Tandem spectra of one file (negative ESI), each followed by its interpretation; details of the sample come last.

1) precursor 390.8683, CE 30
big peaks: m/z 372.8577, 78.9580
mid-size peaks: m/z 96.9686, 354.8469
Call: Reads as inorganic or metal-containing ion. Confidence 0.65. It comes off at 11.7 min.

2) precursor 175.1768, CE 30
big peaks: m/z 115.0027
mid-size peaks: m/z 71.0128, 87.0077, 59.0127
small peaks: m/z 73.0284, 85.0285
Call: Unassigned. It comes off at 9.9 min.

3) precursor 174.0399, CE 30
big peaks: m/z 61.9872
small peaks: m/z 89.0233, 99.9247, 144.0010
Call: Formula candidates: C6H8NO5- (score 0.48, explains 75%). The spectrum may be mixed. It comes off at 7.8 min.

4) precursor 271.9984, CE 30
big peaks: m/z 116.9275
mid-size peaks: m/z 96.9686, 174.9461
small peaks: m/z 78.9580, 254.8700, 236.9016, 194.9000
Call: Reads as inorganic or metal-containing ion. Confidence 0.65. The spectrum may be mixed. It comes off at 11.6 min.

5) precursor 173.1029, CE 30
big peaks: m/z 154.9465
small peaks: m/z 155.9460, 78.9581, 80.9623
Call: Ion C6H13N4O2-, likely [M-H]- of C6H14N4O2; structure open. Some main peaks are unassigned, so the spectrum may be mixed. The spectrum may be mixed. It comes off at 11.3 min.

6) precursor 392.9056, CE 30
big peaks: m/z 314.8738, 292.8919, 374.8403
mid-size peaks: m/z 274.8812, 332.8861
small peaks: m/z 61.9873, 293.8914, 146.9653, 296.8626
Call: Reads as inorganic or metal-containing ion. Confidence 0.80. It comes off at 22.9 min.

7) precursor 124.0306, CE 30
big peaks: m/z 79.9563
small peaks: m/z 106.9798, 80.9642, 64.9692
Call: Reads as inorganic or metal-containing ion. Confidence 0.80. The spectrum may be mixed. It comes off at 10.1 min.

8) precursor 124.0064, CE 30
big peaks: m/z 124.0064 [C2H6NO3S- (precursor)]
mid-size peaks: m/z 79.9563
small peaks: m/z 94.0287, 96.9920, 80.9641 [HO3S- (C2H5N lost)]
Call: [M-H]- of C2H7NO3S; best candidate, uncertain: Taurine, NCCS(=O)(=O)O. Confidence 0.68. It comes off at 9.6 min.
Possible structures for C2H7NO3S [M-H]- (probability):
- Taurine, NCCS(=O)(=O)O (68%)
- dimethylsulfamic acid, CN(C)S(=O)(=O)O (7%)
- something else (25%)

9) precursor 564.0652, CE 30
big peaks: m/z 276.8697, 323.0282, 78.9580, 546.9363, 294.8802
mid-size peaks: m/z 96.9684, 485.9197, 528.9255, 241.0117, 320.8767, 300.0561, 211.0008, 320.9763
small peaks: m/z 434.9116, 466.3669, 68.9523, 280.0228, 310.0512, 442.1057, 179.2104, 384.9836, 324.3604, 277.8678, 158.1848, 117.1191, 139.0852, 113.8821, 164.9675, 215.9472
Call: Ion formula C15H24N3O16P2-; adduct and structure open. Some main peaks are unassigned, so the spectrum may be mixed. It comes off at 11.2 min.

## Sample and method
Source: Mus musculus
Mass spectrometer: Thermo Q Exactive HF-X Orbitrap
Extract: acetonitrile/methanol/water 4/4/2
Treatment: fasting 18 h
Genotype: hepatic Pptc7 knockout
Material: Liver
Method: HILIC negative mode
Sample: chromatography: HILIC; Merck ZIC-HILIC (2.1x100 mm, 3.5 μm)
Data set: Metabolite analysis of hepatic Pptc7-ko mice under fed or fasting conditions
